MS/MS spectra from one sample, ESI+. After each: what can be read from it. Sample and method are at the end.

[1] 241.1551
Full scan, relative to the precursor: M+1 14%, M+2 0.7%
1. 241.155 100 precursor
2. 238.984 1
3. 235.159 1
4. 213.160 3 C11H21N2O2+ (CO lost)
5. 206.152 1
6. 200.825 1
7. 197.215 1
8. 197.101 4
9. 196.103 2
10. 196.096 12 C10H14NO3+ (C2H7N lost)
11. 196.075 1
12. 193.920 2
13. 187.881 2
14. 181.098 2 C9H13N2O2+ (C3H8O lost)
15. 171.134 2
16. 168.117 2
17. 168.104 2
18. 167.072 1
19. 151.904 1
20. 144.103 3 C7H14NO2+ (C5H7NO lost)
21. 143.816 1
22. 142.015 1
23. 137.107 1 C8H13N2+
24. 134.865 3
25. 133.913 1
26. 131.006 2
27. 128.107 9 C7H14NO+
28. 128.071 1 C6H10NO2+
29. 125.978 1
30. 124.113 1 C8H14N+
31. 124.075 1 C7H10NO+
32. 118.923 2
33. 115.059 1
34. 113.035 1 C4H5N2O2+
35. 111.892 1
36. 101.978 1
ID: Tentative composition C12H21N2O3+. A better scan would help confirm this. RT 1.4 min. Collision energy 15.

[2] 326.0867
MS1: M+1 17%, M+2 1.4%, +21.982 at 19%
1. 312.179 2
2. 312.055 3
3. 292.118 3
4. 245.981 2
5. 232.069 3
6. 227.052 3
7. 217.012 2
8. 207.852 4
9. 206.053 2
10. 203.973 2
11. 199.135 5
12. 192.064 3
13. 189.044 2
14. 182.094 3
15. 173.075 2
16. 172.865 2
17. 151.059 16
18. 150.193 2
19. 150.055 100 C8H8NO2+
20. 148.064 9
21. 145.052 4
22. 144.080 3
23. 136.933 4
24. 136.062 47
25. 136.040 2
26. 133.051 3
27. 133.031 2
28. 132.960 2
29. 132.087 3
30. 132.045 7 C8H6NO+
31. 123.967 2
32. 122.060 35 C7H8NO+
33. 119.036 2
34. 119.029 4
35. 118.922 2
36. 103.054 2
ID: Tentative composition C14H16NO8+. RT 1.4 min. Collision energy 15.

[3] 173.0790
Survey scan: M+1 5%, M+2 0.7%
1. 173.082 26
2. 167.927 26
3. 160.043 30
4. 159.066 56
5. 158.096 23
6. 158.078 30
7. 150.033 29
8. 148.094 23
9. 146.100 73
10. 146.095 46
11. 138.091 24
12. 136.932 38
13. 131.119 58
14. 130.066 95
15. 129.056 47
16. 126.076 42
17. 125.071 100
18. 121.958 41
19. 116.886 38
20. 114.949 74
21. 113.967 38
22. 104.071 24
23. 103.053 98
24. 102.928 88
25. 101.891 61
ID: Small ions: 104.071 C4H10NO2+. RT 1.5 min. Collision energy 15.

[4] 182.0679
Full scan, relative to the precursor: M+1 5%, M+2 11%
1. 182.069 36 precursor
2. 182.065 10
3. 168.051 6
4. 167.174 4
5. 167.044 100
6. 166.049 21
7. 165.041 29 C6H5N4O2+ (NH3 lost)
8. 153.056 6
9. 152.045 4
10. 149.044 8
11. 149.025 10
12. 148.042 64
13. 148.037 29
14. 147.014 8
15. 140.049 7
16. 139.026 11 C4H3N4O2+ (C2H5N lost)
17. 138.056 4
18. 137.084 4
19. 137.048 53
20. 135.098 4
21. 130.028 4
22. 127.060 4
23. 125.021 8
24. 122.025 3
25. 121.967 5
26. 121.029 8
27. 120.048 4
28. 119.049 3
29. 112.051 12 C4H6N3O+ (C2H2N2O lost)
30. 111.053 23
31. 111.039 6
32. 110.961 5
33. 110.061 6
34. 110.036 17
35. 107.996 3
36. 107.050 6
ID: C6H8N5O2+; most likely C6H7N5O2 as [M+H]+. No structure assigned. Likely class: Imidazopyrimidines. RT 1.5 min. Collision energy 15.

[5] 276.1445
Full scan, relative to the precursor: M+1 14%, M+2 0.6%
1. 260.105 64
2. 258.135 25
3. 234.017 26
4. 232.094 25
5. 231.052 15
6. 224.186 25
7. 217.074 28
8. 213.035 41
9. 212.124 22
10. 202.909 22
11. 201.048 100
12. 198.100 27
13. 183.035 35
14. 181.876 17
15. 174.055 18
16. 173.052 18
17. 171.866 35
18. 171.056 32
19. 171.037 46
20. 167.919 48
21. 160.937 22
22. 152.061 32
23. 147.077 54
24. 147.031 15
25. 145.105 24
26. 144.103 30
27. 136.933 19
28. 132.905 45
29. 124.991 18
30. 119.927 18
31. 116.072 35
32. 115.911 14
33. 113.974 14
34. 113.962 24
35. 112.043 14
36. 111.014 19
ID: Tentative composition C12H22NO6+. This spectrum alone may not be enough to confirm it. Some main peaks are unassigned, so the spectrum may be mixed. RT 1.5 min. Collision energy 15.

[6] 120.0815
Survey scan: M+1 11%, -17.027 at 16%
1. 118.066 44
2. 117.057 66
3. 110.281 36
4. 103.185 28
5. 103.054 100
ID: Ion formula C8H10N+; adduct and structure open. RT 1.5 min. Collision energy 15.

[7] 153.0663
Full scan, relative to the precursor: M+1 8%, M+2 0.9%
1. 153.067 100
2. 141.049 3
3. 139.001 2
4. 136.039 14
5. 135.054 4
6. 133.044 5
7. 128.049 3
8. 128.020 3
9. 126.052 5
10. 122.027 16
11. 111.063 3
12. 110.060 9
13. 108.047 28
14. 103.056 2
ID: Ion formula C7H9N2O2+; adduct and structure open. A better scan would help confirm this. RT 1.5 min. Collision energy 15.

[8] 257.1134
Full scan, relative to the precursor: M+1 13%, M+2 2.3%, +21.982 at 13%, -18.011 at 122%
1. 257.115 41 precursor
2. 240.087 76 C11H14NO5+ (NH3 lost)
3. 222.079 5
4. 216.942 4
5. 200.969 5
6. 198.931 5
7. 183.051 5
8. 180.960 4
9. 167.918 7
10. 167.033 5 C8H7O4+ (C3H10N2O lost)
11. 159.058 4
12. 154.066 4
13. 153.921 4
14. 151.910 5
15. 150.025 5
16. 149.028 12
17. 149.023 30 C8H5O3+
18. 148.037 4
19. 139.050 6 C6H7N2O2+
20. 136.931 7
21. 136.009 7
22. 133.905 9
23. 130.066 4 C9H8N+
24. 129.065 6 C5H9N2O2+
25. 127.085 7
26. 126.081 16
27. 125.072 14 C6H9N2O+
28. 125.067 5
29. 121.030 9 C7H5O2+
30. 118.919 4
31. 115.053 6 C9H7+
32. 112.043 5
33. 109.056 4
34. 109.049 16
35. 109.045 6
36. 108.045 100 C6H6NO+
ID: Tentative composition C11H17N2O5+. RT 1.5 min. Collision energy 15.
Possible structures for C11H16N2O5 [M+H]+ (probability): 1-(beta-Ribofuranosyl)-1,4-dihydronicotinamide, NC(=O)C1=CN(C2OC(CO)C(O)C2O)C=CC1: 0.38; NC(=O)C1=CN(C2OC(CO)C(O)C2O)CC=C1: 0.08; NC(=O)C1=CC=CN(C2OC(CO)C(O)C2O)C1: 0.03; other: 0.51

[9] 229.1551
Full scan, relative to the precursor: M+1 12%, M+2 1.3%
1. 229.155 100 precursor
2. 224.900 1
3. 188.975 1
4. 184.111 1
5. 171.839 1
6. 169.066 1
7. 165.162 1
8. 157.076 1
9. 153.959 1
10. 153.089 1
11. 143.090 9
12. 142.087 74 C7H12NO2+ (C4H9NO lost)
13. 141.022 1
14. 124.077 2
15. 122.069 1
16. 121.065 3
17. 116.069 1
18. 114.092 5 C6H12NO+
19. 114.057 5
20. 103.058 1
ID: [M]+ of C11H21N2O3; best candidate, uncertain: Tmap, CC(C(=O)N1CCCC1C(=O)[O-])[N+](C)(C)C. RT 1.6 min. Collision energy 15.
Possible structures (probability): Tmap, CC(C(=O)N1CCCC1C(=O)[O-])[N+](C)(C)C as [M]+: 0.67; C[N+](C)(C)CCC(=O)N1CCCC1C(=O)O as [M]+ (in silico): 0.03; other: 0.30

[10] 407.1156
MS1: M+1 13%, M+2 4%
1. 407.118 39 precursor
2. 379.780 4
3. 344.773 4
4. 338.983 6
5. 309.082 4
6. 300.972 6
7. 289.313 4
8. 285.045 4
9. 274.974 4
10. 274.045 7
11. 273.092 6
12. 256.962 4
13. 233.091 5
14. 232.091 8
15. 232.086 7
16. 231.084 100 C8H16NaO6+
17. 229.163 6
18. 223.004 4
19. 205.003 4
20. 199.026 6
21. 185.082 4
22. 184.004 5
23. 174.042 4
24. 170.023 5
25. 165.143 4
26. 161.018 4
27. 157.019 4
28. 146.026 5
29. 144.997 5 CH5O8+
30. 140.087 6
31. 136.929 6
32. 124.009 5
33. 120.989 6 C4H2NaO3+
34. 108.044 7
35. 106.992 4
36. 106.129 5
ID: Tentative composition C14H24NaO12+. A better scan would help confirm this. RT 1.6 min. Collision energy 15.

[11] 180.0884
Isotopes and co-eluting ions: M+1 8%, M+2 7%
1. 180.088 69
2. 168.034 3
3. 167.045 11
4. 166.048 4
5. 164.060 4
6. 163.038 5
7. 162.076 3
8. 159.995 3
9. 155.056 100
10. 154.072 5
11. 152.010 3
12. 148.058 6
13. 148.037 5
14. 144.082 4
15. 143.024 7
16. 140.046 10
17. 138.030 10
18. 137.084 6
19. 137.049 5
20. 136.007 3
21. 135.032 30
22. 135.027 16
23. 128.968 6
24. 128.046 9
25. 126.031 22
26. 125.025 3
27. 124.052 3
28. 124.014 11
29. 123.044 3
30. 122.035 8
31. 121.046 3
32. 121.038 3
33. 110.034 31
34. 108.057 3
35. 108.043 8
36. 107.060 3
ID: Ion formula C7H10N5O+; adduct and structure open. A better scan would help confirm this. Some main peaks are unassigned, so the spectrum may be mixed. RT 1.6 min. Collision energy 15.

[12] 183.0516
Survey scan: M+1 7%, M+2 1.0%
1. 183.053 70 precursor
2. 177.919 7
3. 167.836 5
4. 166.022 3
5. 155.056 100 C5H7N4O2+ (CO lost)
6. 153.069 5
7. 152.011 33
8. 152.007 12
9. 148.047 5
10. 148.042 18
11. 141.070 3
12. 140.051 3
13. 140.045 11 C5H6N3O2+ (HNCO lost)
14. 139.041 7
15. 138.983 3
16. 138.933 3
17. 138.033 11
18. 126.081 4
19. 126.031 51 C4H4N3O2+ (C2H3NO lost)
20. 125.075 3
21. 118.915 4
22. 112.050 4
23. 112.040 5 C5H6NO2+ (CHN3O lost)
24. 112.022 3
25. 110.004 5
26. 107.061 3
27. 103.032 7
28. 102.859 3
ID: C6H7N4O3+; most likely C6H6N4O3 as [M+H]+. No structure assigned. Likely class: Imidazopyrimidines. A better scan would help confirm this. RT 1.7 min. Collision energy 15.
Possible structures for C6H6N4O3 [M+H]+ (probability): 1-methyluric acid, Cn1c(=O)[nH]c2[nH]c(=O)[nH]c2c1=O: 0.44; CN1C(=O)NC(=N)C(=NC=O)C1=O: 0.11; 2-methoxy-7,9-dihydro-1H-purine-6,8-dione, COc1nc2[nH]c(=O)[nH]c2c(=O)[nH]1: 0.05; other: 0.40

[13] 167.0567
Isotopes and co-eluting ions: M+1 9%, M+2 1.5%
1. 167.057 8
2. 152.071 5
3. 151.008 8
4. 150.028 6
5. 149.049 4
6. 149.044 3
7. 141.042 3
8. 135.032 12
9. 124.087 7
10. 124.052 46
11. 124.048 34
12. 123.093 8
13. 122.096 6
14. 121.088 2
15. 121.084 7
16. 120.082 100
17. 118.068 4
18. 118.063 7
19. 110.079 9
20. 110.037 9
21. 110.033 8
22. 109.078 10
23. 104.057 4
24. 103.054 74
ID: Ion formula C6H7N4O2+; adduct and structure open. A better scan would help confirm this. Some main peaks are unassigned, so the spectrum may be mixed. RT 1.7 min. Collision energy 15.

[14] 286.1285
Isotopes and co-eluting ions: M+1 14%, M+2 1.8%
1. 276.903 4
2. 254.964 4
3. 227.057 2
4. 226.969 2
5. 210.114 2
6. 210.053 3
7. 209.132 2
8. 209.089 2
9. 209.046 28 C10H9O5+ (C3H11NO lost)
10. 200.982 2
11. 177.060 3
12. 166.128 2
13. 165.972 3
14. 163.957 2
15. 162.064 3
16. 153.103 2
17. 153.038 2
18. 153.001 2
19. 145.109 5
20. 144.101 4
21. 141.014 2
22. 137.003 2
23. 136.124 2
24. 136.015 7
25. 134.094 2
26. 130.048 2
27. 129.983 2
28. 129.078 2
29. 127.028 3
30. 125.024 100 C6H5O3+
31. 124.039 2
32. 114.064 2
33. 112.027 3
34. 110.955 4
35. 110.073 2
36. 108.022 2
ID: Tentative composition C13H20NO6+. RT 1.7 min. Collision energy 15.

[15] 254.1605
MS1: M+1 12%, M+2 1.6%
1. 254.161 8 precursor
2. 240.092 1
3. 237.143 1
4. 237.135 3
5. 228.080 1
6. 210.912 1
7. 210.111 1
8. 197.114 1
9. 196.115 16
10. 195.113 100 C10H15N2O2+ (CH5N3 lost)
11. 194.129 5 C10H16N3O+ (CH4N2O lost)
12. 193.097 1
13. 192.102 2
14. 177.971 1
15. 172.807 1
16. 170.094 1
17. 168.120 4
18. 167.917 1
19. 167.118 30 C9H15N2O+ (C2H5N3O lost)
20. 166.134 1
21. 154.074 3
22. 150.094 1
23. 150.055 1
24. 149.108 2
25. 146.059 1
26. 142.125 1
27. 135.066 1
28. 126.076 2
29. 125.072 18 C6H9N2O+
30. 122.097 3
31. 122.094 1
32. 120.082 4
ID: [M+H]+ of C11H19N5O2; a weak lead is Verpacamide A, NC(N)=NCCCC1NC(=O)C2CCCN2C1=O or something close to it. Likely class: Carboxylic acids and derivatives. RT 1.7 min. Collision energy 15.
Possible structures for C11H19N5O2 [M+H]+ (probability): Verpacamide A, NC(N)=NCCCC1NC(=O)C2CCCN2C1=O: 0.66; other: 0.34

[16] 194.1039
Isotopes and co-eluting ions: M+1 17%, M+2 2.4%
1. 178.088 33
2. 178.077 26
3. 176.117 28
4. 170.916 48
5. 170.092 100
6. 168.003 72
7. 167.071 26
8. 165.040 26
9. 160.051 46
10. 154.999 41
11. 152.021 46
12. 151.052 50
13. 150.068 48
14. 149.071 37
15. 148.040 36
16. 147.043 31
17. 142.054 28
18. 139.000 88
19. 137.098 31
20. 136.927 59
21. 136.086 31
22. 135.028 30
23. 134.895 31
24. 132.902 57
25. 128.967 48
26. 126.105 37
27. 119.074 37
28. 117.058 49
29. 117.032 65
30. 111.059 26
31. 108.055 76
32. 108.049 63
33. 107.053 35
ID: Tentative composition C8H12N5O+. A better scan would help confirm this. Some main peaks are unassigned, so the spectrum may be mixed. RT 1.8 min. Collision energy 15.

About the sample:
Acquired on: Waters SYNAPT G2-S
